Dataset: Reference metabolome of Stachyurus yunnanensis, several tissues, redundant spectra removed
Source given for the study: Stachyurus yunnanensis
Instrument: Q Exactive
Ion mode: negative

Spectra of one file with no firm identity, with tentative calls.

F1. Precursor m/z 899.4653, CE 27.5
71.0139 / 27 C3H3O2-; 73.0295 / 5 C3H5O2-; 83.0137 / 4 C4H3O2-; 85.0296 / 7 C4H5O2-; 87.0088 / 8 C3H3O3-; 89.0245 / 22 C3H5O3-; 96.9601 / 5; 97.0298 / 11 C5H5O2-; 101.0245 / 18 C4H5O3-; 109.0660 / 32 C7H9O-; 113.0246 / 11 C5H5O3-; 119.0348 / 5 C4H7O4-; 125.0244 / 10 C6H5O3-; 135.0812 / 5 C9H11O-; 161.0456 / 5 C6H9O5-; 163.1131 / 21 C11H15O-; 179.0558 / 5 C6H11O6-; 181.1235 / 6 C11H17O2-; 195.1394 / 9 C12H19O2-; 207.1027 / 88 C12H15O3-; 209.1183 / 37 C12H17O3-; 223.1339 / 6 C13H19O3-; 225.1135 / 44 C12H17O4-; 227.1284 / 6 C12H19O4-; 235.0824 / 6 C9H15O7-; 243.1238 / 4 C12H19O5-; 291.1971 / 28 C18H27O3-; 293.2126 / 100 C18H29O3-; 294.2163 / 4; 397.1350 / 50 C15H25O12-; 415.1458 / 20 C15H27O13-; 605.2480 / 9 C27H41O15-; 623.2541 / 10 C27H43O16-; 881.4496 / 4; 899.4647 / 54 C45H71O18- (precursor)
ID: Best ion formula, uncertain: C45H71O18-. (p = 0.77)

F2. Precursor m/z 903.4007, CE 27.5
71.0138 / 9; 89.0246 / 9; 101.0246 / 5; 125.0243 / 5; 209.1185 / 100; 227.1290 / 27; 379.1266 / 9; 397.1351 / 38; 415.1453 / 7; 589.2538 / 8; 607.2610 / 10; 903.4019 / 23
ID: Low-mass fragments fit 125.0243 C6H5O3-, 101.0246 C4H5O3-, 89.0246 C3H5O3-, 71.0138 C3H3O2-.

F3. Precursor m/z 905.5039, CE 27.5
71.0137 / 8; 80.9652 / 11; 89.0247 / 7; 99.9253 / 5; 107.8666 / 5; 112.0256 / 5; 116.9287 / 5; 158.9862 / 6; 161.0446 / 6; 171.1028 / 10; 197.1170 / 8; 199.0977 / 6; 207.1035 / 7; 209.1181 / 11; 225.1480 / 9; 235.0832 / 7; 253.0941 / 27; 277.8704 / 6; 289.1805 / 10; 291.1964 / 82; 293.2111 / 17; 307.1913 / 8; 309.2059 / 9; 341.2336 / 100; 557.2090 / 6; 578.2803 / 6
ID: Low-mass fragments fit 171.1028 C9H15O3-, 89.0247 C3H5O3-, 71.0137 C3H3O2-.
